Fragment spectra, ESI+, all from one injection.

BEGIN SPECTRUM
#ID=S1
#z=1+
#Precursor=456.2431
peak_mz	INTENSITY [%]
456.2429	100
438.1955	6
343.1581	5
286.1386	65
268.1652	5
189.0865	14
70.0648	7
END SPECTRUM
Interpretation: Likely formula C20H33N5O7 ([M+H]+, ion C20H34N5O7+). Class: Polypeptides. This scan alone may not settle the call. Confidence 0.87. RT = 0.6 min.
Fragment ions: 456.2429: C20H34N5O7+ precursor; 343.1581: C14H23N4O6+; 286.1386: C12H20N3O5+; 268.1652: C13H22N3O3+; 189.0865: C7H13N2O4+; 70.0648: C4H8N+

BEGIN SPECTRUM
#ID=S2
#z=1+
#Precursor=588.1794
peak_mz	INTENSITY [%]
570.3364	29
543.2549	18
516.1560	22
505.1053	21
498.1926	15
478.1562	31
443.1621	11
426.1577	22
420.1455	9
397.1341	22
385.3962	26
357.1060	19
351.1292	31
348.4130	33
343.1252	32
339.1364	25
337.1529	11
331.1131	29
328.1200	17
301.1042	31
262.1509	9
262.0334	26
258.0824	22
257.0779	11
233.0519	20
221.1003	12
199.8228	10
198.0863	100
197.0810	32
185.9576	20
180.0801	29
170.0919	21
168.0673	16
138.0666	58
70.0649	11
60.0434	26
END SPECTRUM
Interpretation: No formula scored well. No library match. RT = 1.1 min

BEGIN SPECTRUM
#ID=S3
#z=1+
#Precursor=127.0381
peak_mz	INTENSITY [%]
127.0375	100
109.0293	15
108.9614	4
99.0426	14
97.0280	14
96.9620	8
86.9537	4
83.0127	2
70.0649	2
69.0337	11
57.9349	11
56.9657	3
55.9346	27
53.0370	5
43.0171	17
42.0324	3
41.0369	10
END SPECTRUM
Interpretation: Best ion formula, uncertain: C6H7O3+. Confidence 0.75. RT = 0.8 min.
Fragment ions: 127.0375: C6H7O3+ precursor; 109.0293: C6H5O2+; 99.0426: C5H7O2+; 97.0280: C5H5O2+; 83.0127: C4H3O2+; 69.0337: C4H5O+; 53.0370: C4H5+; 43.0171: C2H3O+; 41.0369: C3H5+

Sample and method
Organism: Penicillium atrosanguineum
Mass spectrometer: 6545 Q-TOF LC/MS
Time: 11 days
Extract: methanol 1:1
Genotype: wild type
Strain: 34669
Medium: MEA
Study: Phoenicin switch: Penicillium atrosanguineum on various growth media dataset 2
